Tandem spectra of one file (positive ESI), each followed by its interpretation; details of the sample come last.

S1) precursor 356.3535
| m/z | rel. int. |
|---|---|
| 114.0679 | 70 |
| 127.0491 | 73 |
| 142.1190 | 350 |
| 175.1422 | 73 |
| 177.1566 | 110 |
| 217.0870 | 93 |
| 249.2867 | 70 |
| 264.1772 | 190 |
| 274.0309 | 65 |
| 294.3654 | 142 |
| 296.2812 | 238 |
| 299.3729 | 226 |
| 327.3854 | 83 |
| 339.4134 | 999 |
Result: Tentative composition C22H46NO2+. RT 12.9 min.

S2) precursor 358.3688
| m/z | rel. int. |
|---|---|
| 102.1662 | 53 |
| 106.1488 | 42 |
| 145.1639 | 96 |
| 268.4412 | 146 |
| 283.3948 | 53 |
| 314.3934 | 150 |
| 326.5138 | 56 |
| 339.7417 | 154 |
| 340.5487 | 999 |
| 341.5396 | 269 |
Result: Tentative composition C22H48NO2+. This scan alone may not settle the call. RT 12.6 min.

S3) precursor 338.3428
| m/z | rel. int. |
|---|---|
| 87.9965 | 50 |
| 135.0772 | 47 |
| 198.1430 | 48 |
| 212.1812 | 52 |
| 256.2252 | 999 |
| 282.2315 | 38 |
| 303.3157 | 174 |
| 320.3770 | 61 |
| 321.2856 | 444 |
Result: Tentative composition C22H44NO+. This scan alone may not settle the call. Some main peaks are unassigned, so the spectrum may be mixed. RT 12.6 min.

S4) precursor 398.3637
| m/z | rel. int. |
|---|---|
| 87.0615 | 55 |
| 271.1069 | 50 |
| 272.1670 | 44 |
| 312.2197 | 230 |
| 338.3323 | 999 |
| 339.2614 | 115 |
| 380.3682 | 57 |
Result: Composition C24H48NO3+; not identified further. This scan alone may not settle the call. Some main peaks are unassigned, so the spectrum may be mixed. RT 13.0 min.

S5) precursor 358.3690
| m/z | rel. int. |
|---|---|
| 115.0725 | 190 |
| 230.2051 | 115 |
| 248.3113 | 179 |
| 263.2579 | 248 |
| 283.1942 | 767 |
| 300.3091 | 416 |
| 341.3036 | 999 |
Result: Tentative composition C22H48NO2+. RT 12.9 min.

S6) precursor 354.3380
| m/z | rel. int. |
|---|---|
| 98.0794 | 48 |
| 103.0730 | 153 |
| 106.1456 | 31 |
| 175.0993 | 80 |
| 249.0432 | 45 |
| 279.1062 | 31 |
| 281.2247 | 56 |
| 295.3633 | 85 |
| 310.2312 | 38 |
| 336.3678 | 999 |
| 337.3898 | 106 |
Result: Tentative composition C22H44NO2+. This scan alone may not settle the call. Some main peaks are unassigned, so the spectrum may be mixed. RT 13.1 min.

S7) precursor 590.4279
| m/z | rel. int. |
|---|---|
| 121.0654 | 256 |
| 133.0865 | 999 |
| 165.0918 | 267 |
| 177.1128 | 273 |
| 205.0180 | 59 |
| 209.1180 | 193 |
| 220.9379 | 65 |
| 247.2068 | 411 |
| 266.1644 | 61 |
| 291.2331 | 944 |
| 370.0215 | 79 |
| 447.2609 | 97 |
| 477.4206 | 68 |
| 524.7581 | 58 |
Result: Tentatively CCCCCCCCCc1ccc(OCCOCCOCCOCCOCCOCCOCCOCCO)cc1 or a related isomer (C31H56O9, [M+NH4]+). Estimated probability 0.52. RT 13.5 min.
Structure candidates for C31H56O9 [M+NH4]+, most likely first: CCCCCCCCCc1ccc(OCCOCCOCCOCCOCCOCCOCCOCCO)cc1 (33%); CCC(C)CCC(CC)c1ccc(OCCOCCOCCOCCOCCOCCOCCOCCO)cc1 (4%); CCCCCCC(C)(C)c1ccc(OCCOCCOCCOCCOCCOCCOCCOCCO)cc1 (4%); CCCCC(CCCC)c1ccc(OCCOCCOCCOCCOCCOCCOCCOCCO)cc1 (3%); none of these (56%)
Fragment ions: 447.2609 = C22H39O9+ (loss of C9H21N); 291.2331 = C19H31O2+; 247.2068 = C17H27O+; 209.1180 = C12H17O3+; 165.0918 = C10H13O2+; 121.0654 = C8H9O+

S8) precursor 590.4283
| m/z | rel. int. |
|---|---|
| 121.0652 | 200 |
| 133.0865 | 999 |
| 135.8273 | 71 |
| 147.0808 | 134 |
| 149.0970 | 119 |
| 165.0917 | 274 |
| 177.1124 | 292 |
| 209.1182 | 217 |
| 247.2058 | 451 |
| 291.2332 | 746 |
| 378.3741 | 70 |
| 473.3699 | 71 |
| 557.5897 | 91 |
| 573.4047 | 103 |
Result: Tentatively CCCCCCCCCc1ccc(OCCOCCOCCOCCOCCOCCOCCOCCO)cc1 or a related isomer (C31H56O9, [M+NH4]+). Estimated probability 0.52. RT 12.9 min.
Structure candidates for C31H56O9 [M+NH4]+, most likely first: CCCCCCCCCc1ccc(OCCOCCOCCOCCOCCOCCOCCOCCO)cc1 (33%); CCC(C)CCC(CC)c1ccc(OCCOCCOCCOCCOCCOCCOCCOCCO)cc1 (4%); CCCCCCC(C)(C)c1ccc(OCCOCCOCCOCCOCCOCCOCCOCCO)cc1 (4%); CCCCC(CCCC)c1ccc(OCCOCCOCCOCCOCCOCCOCCOCCO)cc1 (3%); none of these (56%)
Fragment ions: 378.3741 = C25H48NO+; 291.2332 = C19H31O2+; 247.2058 = C17H27O+; 209.1182 = C12H17O3+; 165.0917 = C10H13O2+; 149.0970 = C10H13O+; 147.0808 = C10H11O+; 121.0652 = C8H9O+

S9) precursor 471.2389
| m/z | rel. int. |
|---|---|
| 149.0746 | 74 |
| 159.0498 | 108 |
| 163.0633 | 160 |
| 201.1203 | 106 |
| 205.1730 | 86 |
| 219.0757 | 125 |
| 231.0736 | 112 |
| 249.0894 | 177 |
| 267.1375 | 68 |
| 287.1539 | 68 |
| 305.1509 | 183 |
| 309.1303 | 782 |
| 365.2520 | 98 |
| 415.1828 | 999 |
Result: Composition C27H35O7+; not identified further. This scan alone may not settle the call. Some main peaks are unassigned, so the spectrum may be mixed. RT 13.2 min.

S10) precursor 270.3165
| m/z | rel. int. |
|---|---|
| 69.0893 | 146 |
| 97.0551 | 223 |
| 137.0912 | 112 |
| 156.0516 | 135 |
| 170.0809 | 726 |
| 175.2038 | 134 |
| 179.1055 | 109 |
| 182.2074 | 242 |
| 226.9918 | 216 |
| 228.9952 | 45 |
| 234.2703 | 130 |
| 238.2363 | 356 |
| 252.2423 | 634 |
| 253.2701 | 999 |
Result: Tentative composition C18H40N+. Some main peaks are unassigned, so the spectrum may be mixed. RT 12.4 min.

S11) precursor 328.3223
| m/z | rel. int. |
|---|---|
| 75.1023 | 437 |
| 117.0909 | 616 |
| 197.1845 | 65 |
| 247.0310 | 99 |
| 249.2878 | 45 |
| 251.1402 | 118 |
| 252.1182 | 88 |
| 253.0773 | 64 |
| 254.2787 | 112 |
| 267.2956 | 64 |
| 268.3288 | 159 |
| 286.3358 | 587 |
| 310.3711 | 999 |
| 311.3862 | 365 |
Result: Tentative composition C20H42NO2+. Some main peaks are unassigned, so the spectrum may be mixed. RT 13.0 min.

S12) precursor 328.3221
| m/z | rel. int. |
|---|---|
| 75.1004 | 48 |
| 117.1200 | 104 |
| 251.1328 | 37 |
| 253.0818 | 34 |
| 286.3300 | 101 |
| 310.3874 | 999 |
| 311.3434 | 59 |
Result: Composition C20H42NO2+; not identified further. This scan alone may not settle the call. Some main peaks are unassigned, so the spectrum may be mixed. RT 12.3 min.

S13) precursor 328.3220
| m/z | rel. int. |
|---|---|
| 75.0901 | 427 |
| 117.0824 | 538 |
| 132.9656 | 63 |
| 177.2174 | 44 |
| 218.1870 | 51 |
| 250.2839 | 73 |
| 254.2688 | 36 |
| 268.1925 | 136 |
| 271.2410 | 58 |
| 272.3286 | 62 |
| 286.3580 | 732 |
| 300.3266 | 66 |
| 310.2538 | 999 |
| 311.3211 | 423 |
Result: Tentative composition C20H42NO2+. Some main peaks are unassigned, so the spectrum may be mixed. RT 13.4 min.

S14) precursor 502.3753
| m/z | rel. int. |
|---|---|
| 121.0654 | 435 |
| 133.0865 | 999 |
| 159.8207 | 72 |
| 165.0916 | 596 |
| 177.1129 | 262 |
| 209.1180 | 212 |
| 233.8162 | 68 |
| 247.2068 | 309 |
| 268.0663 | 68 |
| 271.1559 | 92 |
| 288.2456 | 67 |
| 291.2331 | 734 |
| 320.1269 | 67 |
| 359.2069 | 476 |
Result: Tentatively CCCCCCCCCc1ccc(OCCOCCOCCOCCOCCOCCO)cc1 or a related isomer (C27H48O7, [M+NH4]+). Class: Benzene and substituted derivatives. Estimated probability 0.51. RT 13.4 min.
Structure candidates for C27H48O7 [M+NH4]+, most likely first: CCCCCCCCCc1ccc(OCCOCCOCCOCCOCCOCCO)cc1 (37%); CCCCCCC(C)(C)c1ccc(OCCOCCOCCOCCOCCOCCO)cc1 (29%); CCC(C)CCC(CC)c1ccc(OCCOCCOCCOCCOCCOCCO)cc1 (4%); none of these (30%)
Fragment ions: 359.2069 = C18H31O7+ (loss of C9H21N); 247.2068 = C17H27O+; 209.1180 = C12H17O3+; 165.0916 = C10H13O2+; 121.0654 = C8H9O+

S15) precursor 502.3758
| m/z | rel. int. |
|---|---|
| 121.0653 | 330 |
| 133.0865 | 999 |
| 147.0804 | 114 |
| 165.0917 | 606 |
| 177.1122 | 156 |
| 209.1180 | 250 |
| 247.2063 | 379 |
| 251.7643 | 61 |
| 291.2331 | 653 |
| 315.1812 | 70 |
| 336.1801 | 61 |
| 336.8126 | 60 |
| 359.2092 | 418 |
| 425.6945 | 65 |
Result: Tentatively CCCCCCCCCc1ccc(OCCOCCOCCOCCOCCOCCO)cc1 or a related isomer (C27H48O7, [M+NH4]+). Class: Benzene and substituted derivatives. Estimated probability 0.51. RT 12.7 min.
Structure candidates for C27H48O7 [M+NH4]+, most likely first: CCCCCCCCCc1ccc(OCCOCCOCCOCCOCCOCCO)cc1 (37%); CCCCCCC(C)(C)c1ccc(OCCOCCOCCOCCOCCOCCO)cc1 (29%); CCC(C)CCC(CC)c1ccc(OCCOCCOCCOCCOCCOCCO)cc1 (4%); none of these (30%)
Fragment ions: 315.1812 = C16H27O6+ (loss of C11H25NO); 247.2063 = C17H27O+; 209.1180 = C12H17O3+; 165.0917 = C10H13O2+; 147.0804 = C10H11O+; 121.0653 = C8H9O+

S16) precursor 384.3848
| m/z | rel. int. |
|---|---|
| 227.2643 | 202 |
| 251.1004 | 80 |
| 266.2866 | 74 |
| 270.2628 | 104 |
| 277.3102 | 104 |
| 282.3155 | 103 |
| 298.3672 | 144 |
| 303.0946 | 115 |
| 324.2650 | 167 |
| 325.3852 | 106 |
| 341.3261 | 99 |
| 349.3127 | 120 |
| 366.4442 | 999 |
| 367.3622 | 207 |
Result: Tentative composition C24H50NO2+. Some main peaks are unassigned, so the spectrum may be mixed. RT 12.5 min.

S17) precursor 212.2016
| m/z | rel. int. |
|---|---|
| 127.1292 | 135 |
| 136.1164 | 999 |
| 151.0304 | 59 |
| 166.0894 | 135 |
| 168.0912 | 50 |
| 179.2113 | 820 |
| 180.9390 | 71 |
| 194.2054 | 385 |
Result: Tentative composition C13H26NO+. Some main peaks are unassigned, so the spectrum may be mixed. RT 12.8 min.

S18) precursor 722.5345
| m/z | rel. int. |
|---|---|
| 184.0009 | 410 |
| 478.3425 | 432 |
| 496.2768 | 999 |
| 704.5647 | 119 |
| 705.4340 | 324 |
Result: Tentative composition C38H77NO9P+. This scan alone may not settle the call. RT 13.2 min.

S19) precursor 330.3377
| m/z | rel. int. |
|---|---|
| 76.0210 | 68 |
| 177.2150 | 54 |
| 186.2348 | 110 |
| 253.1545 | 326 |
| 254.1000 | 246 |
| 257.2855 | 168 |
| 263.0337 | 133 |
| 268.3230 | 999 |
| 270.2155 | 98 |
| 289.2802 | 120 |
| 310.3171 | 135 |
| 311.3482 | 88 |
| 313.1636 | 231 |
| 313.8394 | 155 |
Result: Tentative composition C20H44NO2+. Some main peaks are unassigned, so the spectrum may be mixed. RT 12.3 min.

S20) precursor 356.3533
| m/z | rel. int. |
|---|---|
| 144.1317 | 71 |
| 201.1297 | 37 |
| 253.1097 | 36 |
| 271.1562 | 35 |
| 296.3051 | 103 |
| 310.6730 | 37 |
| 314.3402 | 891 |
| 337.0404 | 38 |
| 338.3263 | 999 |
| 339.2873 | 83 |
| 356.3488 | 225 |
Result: Tentative composition C22H46NO2+. RT 12.6 min.

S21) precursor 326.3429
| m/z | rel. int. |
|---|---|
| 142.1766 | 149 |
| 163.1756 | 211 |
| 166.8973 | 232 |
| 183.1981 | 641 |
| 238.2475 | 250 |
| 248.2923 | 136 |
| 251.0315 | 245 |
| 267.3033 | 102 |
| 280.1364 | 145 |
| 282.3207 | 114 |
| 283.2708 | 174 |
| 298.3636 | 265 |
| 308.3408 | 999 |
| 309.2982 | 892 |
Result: Tentative composition C21H44NO+. This scan alone may not settle the call. Some main peaks are unassigned, so the spectrum may be mixed. RT 12.5 min.

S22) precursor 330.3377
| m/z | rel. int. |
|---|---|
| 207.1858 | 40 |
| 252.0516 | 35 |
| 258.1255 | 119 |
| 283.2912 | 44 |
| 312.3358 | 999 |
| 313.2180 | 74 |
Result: Tentative composition C20H44NO2+. Some main peaks are unassigned, so the spectrum may be mixed. RT 12.8 min.

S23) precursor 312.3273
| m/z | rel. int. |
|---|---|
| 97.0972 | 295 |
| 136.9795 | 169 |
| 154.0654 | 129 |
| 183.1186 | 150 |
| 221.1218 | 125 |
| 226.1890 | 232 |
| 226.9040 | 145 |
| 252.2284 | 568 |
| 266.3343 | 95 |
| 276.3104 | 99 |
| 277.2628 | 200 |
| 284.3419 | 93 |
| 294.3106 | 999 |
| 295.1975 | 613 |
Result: Tentative composition C20H42NO+. This scan alone may not settle the call. Some main peaks are unassigned, so the spectrum may be mixed. RT 12.7 min.

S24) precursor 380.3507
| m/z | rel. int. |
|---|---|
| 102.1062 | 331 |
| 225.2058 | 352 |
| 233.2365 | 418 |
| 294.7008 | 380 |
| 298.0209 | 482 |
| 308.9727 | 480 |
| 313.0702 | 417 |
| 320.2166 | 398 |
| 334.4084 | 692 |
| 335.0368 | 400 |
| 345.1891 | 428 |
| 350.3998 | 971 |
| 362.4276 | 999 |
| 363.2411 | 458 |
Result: Tentative composition C22H47NNaO2+. Another ion of the same compound would help confirm this. Some main peaks are unassigned, so the spectrum may be mixed. RT 12.2 min.

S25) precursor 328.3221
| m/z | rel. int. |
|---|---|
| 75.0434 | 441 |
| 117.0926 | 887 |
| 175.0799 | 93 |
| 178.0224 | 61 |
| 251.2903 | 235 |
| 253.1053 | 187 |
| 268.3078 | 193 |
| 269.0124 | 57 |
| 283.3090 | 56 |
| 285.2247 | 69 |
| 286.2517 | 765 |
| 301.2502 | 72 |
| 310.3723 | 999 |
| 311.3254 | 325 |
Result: Tentative composition C20H42NO2+. Some main peaks are unassigned, so the spectrum may be mixed. RT 12.6 min.

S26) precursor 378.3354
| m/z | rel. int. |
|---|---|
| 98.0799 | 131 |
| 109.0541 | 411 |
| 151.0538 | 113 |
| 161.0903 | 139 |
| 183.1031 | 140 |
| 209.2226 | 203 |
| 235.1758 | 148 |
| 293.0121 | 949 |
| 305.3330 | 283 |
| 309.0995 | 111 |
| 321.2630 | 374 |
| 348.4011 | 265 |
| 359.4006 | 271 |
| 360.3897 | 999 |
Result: Composition C22H45NNaO2+; not identified further. Another ion of the same compound would help confirm this. Some main peaks are unassigned, so the spectrum may be mixed. RT 12.8 min.

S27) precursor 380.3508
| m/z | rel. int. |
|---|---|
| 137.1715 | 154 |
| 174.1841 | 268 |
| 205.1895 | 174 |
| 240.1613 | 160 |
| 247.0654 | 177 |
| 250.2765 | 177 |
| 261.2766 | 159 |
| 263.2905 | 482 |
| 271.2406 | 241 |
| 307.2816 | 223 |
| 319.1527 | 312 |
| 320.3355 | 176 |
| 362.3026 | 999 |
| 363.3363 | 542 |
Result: Tentative composition C22H47NNaO2+. Another ion of the same compound would help confirm this. Some main peaks are unassigned, so the spectrum may be mixed. RT 12.6 min.

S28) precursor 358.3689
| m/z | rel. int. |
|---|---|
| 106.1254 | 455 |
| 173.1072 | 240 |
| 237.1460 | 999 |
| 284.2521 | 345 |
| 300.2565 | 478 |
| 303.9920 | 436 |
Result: Tentative composition C22H48NO2+. RT 12.4 min.

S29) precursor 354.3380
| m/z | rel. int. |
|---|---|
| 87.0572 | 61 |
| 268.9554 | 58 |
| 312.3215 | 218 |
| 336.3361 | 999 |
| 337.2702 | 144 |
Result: Tentative composition C22H44NO2+. This scan alone may not settle the call. Some main peaks are unassigned, so the spectrum may be mixed. RT 12.7 min.

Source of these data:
Organism or sample type: Homo sapiens
Instrument: LTQ Orbitrap Velos
Strain: HEK293T
Treatment: viral protein NSP5 plasmid
Material: cells
Time: 48 h
Dataset: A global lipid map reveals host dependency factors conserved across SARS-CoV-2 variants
